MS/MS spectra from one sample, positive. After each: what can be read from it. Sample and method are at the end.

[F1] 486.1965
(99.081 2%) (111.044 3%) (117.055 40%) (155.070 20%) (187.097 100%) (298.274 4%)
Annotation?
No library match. Candidate ion formulas, none certain: C22H32NO11+ (85% of fragment height). If right, neutral C22H28O11, [M+NH4]+. Assuming C22H32NO11+: peaks explained: 187.097 C9H15O4+, 155.070 C8H11O3+, 117.055 C5H9O3+. Retention 553 s.

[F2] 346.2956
(81.070 5%)[C6H9+] (83.086 11%)[C6H11+] (91.054 100%)[C7H7+] (93.070 18%)[C7H9+] (95.086 5%)[C7H11+] (105.070 4%)[C8H9+] (107.086 10%)[C8H11+] (109.102 5%)[C8H13+] (119.086 4%)[C9H11+] (121.101 5%)[C9H13+] (133.101 33%)[C10H13+] (149.024 9%) (151.112 43%)[C10H15O+] (167.107 4%)[C10H15O2+] (169.122 29%)[C10H17O2+] (187.133 7%)[C10H19O3+] (212.238 6%)[C14H30N+] (269.211 13%)[C16H29O3+ loss of C3H11NO] (283.171 6%) (293.211 5%) (311.165 7%) (329.175 8%)
Annotation?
Best ion formula, uncertain: C19H40NO4+. Retention 562 s.

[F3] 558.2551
(81.070 30%)[C6H9+] (83.049 24%)[C5H7O+] (85.065 24%)[C5H9O+] (87.044 22%)[C4H7O2+] (89.060 100%)[C4H9O2+] (91.054 22%)[C7H7+] (93.070 57%)[C7H9+] (95.086 33%)[C7H11+] (99.044 35%)[C5H7O2+] (99.081 28%)[C6H11O+] (105.070 29%)[C8H9+] (107.086 43%)[C8H11+] (109.101 28%)[C8H13+] (119.086 25%)[C9H11+] (121.101 23%)[C9H13+] (133.086 95%)[C6H13O3+] (133.101 83%)[C10H13+] (135.080 22%)[C9H11O+] (135.117 31%)[C10H15+] (151.112 43%)[C10H15O+] (239.148 26%)[C10H23O6+] (355.233 24%)[C16H35O8+]
What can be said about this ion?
Best ion formula, uncertain: C26H40NO12+. Retention 566 s.

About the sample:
Source given for the study: environmental samples
Acquired on: Q Exactive
Study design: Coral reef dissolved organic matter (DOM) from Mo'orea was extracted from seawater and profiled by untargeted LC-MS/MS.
Setting: coral reef, Mo'orea
Method: Q Exactive LC-MS/MS, PPL extract
Material: seawater DOM (PPL extract)
Data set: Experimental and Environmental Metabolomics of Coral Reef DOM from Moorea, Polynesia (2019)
